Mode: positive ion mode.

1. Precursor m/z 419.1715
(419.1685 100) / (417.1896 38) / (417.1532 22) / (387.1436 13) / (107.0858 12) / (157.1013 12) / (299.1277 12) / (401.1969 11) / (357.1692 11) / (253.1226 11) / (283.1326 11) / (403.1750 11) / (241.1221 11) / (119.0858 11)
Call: Neutral losses: CH4O to 387.1436. Small ions: 157.1013 C12H13+, 119.0858 C9H11+, 107.0858 C8H11+. Formula: undetermined. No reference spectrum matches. tR 7.6 min.

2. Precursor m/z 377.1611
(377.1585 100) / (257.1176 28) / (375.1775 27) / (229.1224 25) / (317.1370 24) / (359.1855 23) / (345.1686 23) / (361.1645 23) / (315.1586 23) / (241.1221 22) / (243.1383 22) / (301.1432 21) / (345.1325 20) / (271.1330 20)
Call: C20H25O7+; most likely C20H24O7 as [M+H]+. No structure assigned. Confidence 0.83. tR 7.7 min.
Peak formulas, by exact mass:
229.1224 C15H17O2+
241.1221 C16H17O2+
243.1383 C16H19O2+
257.1176 C16H17O3+
271.1330 C17H19O3+
301.1432 C18H21O4+ (C2H4O3 lost)
315.1586 C19H23O4+ (CH2O3 lost)
377.1585 precursor

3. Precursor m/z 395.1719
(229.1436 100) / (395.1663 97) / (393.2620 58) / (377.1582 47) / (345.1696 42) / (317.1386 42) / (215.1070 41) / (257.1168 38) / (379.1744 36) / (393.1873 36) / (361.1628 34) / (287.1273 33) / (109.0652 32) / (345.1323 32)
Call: Neutral losses: C6H12O6 to 215.1070. Small ions: 109.0652 C7H9O+. Formula: undetermined. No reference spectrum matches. tR 7.7 min.

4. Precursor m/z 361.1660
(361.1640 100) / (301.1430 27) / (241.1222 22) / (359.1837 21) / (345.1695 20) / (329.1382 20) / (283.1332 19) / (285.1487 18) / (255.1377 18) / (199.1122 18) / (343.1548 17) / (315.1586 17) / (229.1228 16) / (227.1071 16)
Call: C20H25O6+; most likely C20H24O6 as [M+H]+. No structure assigned. Confidence 0.86. tR 7.7 min.
Peak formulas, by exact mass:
199.1122 C14H15O+
227.1071 C15H15O2+
229.1228 C15H17O2+
241.1222 C16H17O2+
255.1377 C17H19O2+
283.1332 C18H19O3+ (C2H6O3 lost)
285.1487 C18H21O3+ (C2H4O3 lost)
301.1430 C18H21O4+ (C2H4O2 lost)
315.1586 C19H23O4+ (CH2O2 lost)
329.1382 C19H21O5+ (CH4O lost)
343.1548 C20H23O5+ (H2O lost)
361.1640 precursor

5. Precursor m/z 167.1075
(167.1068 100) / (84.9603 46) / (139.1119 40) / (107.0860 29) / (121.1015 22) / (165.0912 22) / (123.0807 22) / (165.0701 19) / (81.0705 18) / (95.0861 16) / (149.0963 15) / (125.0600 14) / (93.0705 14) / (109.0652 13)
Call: Composition C10H15O2+; not identified further. Confidence 1.00. tR 7.7 min.
Peak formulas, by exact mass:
81.0705 C6H9+ (C4H6O2 lost)
93.0705 C7H9+ (C3H6O2 lost)
95.0861 C7H11+ (C3H4O2 lost)
107.0860 C8H11+ (C2H4O2 lost)
109.0652 C7H9O+ (C3H6O lost)
121.1015 C9H13+ (CH2O2 lost)
123.0807 C8H11O+ (C2H4O lost)
125.0600 C7H9O2+ (C3H6 lost)
139.1119 C9H15O+ (CO lost)
149.0963 C10H13O+ (H2O lost)
167.1068 precursor

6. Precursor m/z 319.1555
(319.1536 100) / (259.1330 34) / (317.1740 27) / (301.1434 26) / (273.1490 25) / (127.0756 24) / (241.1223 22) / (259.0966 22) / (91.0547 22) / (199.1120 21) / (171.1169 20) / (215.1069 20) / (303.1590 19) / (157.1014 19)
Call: C18H23O5+; most likely C18H22O5 as [M+H]+. No structure assigned. Confidence 0.83. tR 7.7 min.
Peak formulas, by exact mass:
91.0547 C7H7+
127.0756 C7H11O2+
157.1014 C12H13+
171.1169 C13H15+
199.1120 C14H15O+
215.1069 C14H15O2+
241.1223 C16H17O2+ (C2H6O3 lost)
259.0966 C15H15O4+ (C3H8O lost)
259.1330 C16H19O3+ (C2H4O2 lost)
273.1490 C17H21O3+ (CH2O2 lost)
301.1434 C18H21O4+ (H2O lost)
319.1536 precursor

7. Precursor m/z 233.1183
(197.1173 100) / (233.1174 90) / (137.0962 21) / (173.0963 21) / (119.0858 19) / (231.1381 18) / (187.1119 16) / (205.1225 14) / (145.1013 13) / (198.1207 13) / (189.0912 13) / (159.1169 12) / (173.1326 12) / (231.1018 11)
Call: Composition C14H17O3+; not identified further. Confidence 1.00. tR 7.7 min.
Peak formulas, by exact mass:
119.0858 C9H11+
137.0962 C9H13O+ (C5H4O2 lost)
145.1013 C11H13+ (C3H4O3 lost)
159.1169 C12H15+ (C2H2O3 lost)
173.0963 C12H13O+ (C2H4O2 lost)
187.1119 C13H15O+ (CH2O2 lost)
189.0912 C12H13O2+ (C2H4O lost)
205.1225 C13H17O2+ (CO lost)
233.1174 precursor

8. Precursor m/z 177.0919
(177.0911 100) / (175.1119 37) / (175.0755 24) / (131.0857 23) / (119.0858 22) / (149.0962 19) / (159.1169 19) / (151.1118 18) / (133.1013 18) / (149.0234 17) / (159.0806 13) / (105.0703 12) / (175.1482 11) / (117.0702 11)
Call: Composition C11H13O2+; not identified further. Confidence 0.99. tR 7.7 min.
Peak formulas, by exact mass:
105.0703 C8H9+ (C3H4O2 lost)
117.0702 C9H9+ (C2H4O2 lost)
119.0858 C9H11+ (C2H2O2 lost)
131.0857 C10H11+ (CH2O2 lost)
133.1013 C10H13+ (CO2 lost)
149.0962 C10H13O+ (CO lost)
159.0806 C11H11O+ (H2O lost)
177.0911 precursor

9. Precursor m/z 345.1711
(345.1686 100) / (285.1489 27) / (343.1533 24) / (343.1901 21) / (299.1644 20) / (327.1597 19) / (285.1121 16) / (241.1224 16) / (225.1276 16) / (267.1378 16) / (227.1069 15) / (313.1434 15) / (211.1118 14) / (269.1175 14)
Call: C20H25O5+; most likely C20H24O5 as [M+H]+. No structure assigned. Confidence 0.88. tR 7.7 min.
Structure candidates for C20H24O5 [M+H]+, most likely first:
C=C1CC23CC1CCC2C12CC4OC4C(C)(C(=O)O1)C2C3C(=O)OC (0.07)
C=C1CC23CC1CCC2C12OC1C1CC(C)(C(=O)O1)C2C3C(=O)OC (0.04)
none of these (0.89)
Peak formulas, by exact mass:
211.1118 C15H15O+
225.1276 C16H17O+
227.1069 C15H15O2+
241.1224 C16H17O2+
267.1378 C18H19O2+ (C2H6O3 lost)
269.1175 C17H17O3+ (C3H8O2 lost)
285.1121 C17H17O4+ (C3H8O lost)
285.1489 C18H21O3+ (C2H4O2 lost)
299.1644 C19H23O3+ (CH2O2 lost)
313.1434 C19H21O4+ (CH4O lost)
327.1597 C20H23O4+ (H2O lost)
345.1686 precursor

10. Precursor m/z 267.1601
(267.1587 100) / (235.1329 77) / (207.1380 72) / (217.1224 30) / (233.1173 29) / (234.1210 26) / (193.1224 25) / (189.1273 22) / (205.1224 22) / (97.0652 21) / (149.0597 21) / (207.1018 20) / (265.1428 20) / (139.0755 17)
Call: C15H23O4+; most likely C15H22O4 as [M+H]+. No structure assigned. Confidence 0.88. tR 7.8 min.
Peak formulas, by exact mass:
97.0652 C6H9O+
139.0755 C8H11O2+
149.0597 C9H9O2+
189.1273 C13H17O+ (C2H6O3 lost)
193.1224 C12H17O2+ (C3H6O2 lost)
205.1224 C13H17O2+ (C2H6O2 lost)
207.1018 C12H15O3+ (C3H8O lost)
207.1380 C13H19O2+ (C2H4O2 lost)
217.1224 C14H17O2+ (CH6O2 lost)
233.1173 C14H17O3+ (CH6O lost)
235.1329 C14H19O3+ (CH4O lost)
267.1587 precursor

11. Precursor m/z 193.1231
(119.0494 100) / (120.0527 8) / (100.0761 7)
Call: Composition C12H17O2+; not identified further. This scan alone may not settle the call. Confidence 0.98. tR 7.9 min.
Peak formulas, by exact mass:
119.0494 C8H7O+ (C4H10O lost)

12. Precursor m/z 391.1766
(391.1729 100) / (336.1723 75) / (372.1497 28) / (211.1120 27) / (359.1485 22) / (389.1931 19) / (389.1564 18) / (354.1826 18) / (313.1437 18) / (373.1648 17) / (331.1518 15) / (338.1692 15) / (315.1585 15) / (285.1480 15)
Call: Neutral losses: H2O to 373.1648, C6H12O6 to 211.1120. Formula: undetermined. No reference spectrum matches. tR 7.9 min.

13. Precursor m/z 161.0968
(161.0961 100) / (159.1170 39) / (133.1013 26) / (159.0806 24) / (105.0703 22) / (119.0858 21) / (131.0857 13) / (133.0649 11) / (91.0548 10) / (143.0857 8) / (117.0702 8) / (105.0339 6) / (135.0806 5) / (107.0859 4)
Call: Composition C11H13O+; not identified further. Confidence 1.00. tR 7.9 min.
Peak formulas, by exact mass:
91.0548 C7H7+ (C4H6O lost)
105.0339 C7H5O+ (C4H8 lost)
105.0703 C8H9+ (C3H4O lost)
107.0859 C8H11+ (C3H2O lost)
117.0702 C9H9+ (C2H4O lost)
119.0858 C9H11+ (C2H2O lost)
131.0857 C10H11+ (CH2O lost)
133.0649 C9H9O+ (C2H4 lost)
133.1013 C10H13+ (CO lost)
135.0806 C9H11O+ (C2H2 lost)
143.0857 C11H11+ (H2O lost)
161.0961 precursor

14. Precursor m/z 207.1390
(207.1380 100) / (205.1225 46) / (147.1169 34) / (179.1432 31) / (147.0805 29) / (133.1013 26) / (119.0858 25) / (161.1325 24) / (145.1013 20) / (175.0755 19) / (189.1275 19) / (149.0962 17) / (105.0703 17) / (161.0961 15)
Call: Composition C13H19O2+; not identified further. Confidence 1.00. tR 7.9 min.
Peak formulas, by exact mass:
105.0703 C8H9+
119.0858 C9H11+ (C4H8O2 lost)
133.1013 C10H13+ (C3H6O2 lost)
145.1013 C11H13+ (C2H6O2 lost)
147.0805 C10H11O+ (C3H8O lost)
147.1169 C11H15+ (C2H4O2 lost)
149.0962 C10H13O+ (C3H6O lost)
161.0961 C11H13O+ (C2H6O lost)
161.1325 C12H17+ (CH2O2 lost)
179.1432 C12H19O+ (CO lost)
189.1275 C13H17O+ (H2O lost)
207.1380 precursor

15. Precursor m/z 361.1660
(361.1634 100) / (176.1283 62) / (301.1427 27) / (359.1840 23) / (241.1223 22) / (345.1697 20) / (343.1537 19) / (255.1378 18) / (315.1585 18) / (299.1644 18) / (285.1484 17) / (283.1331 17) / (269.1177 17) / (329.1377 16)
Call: Formula: undetermined. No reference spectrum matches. tR 7.9 min.

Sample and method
Listed for the study as a whole: Synechococcus, environmental samples
Mass spectrometer: Q Exactive HF-X
Preparation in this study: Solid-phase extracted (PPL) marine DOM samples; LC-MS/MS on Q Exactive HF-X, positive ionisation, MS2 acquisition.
Method: positive mode, MS2, Q Exactive HF-X
Study: DOM Interlab-LCMS 2021 - lab 18
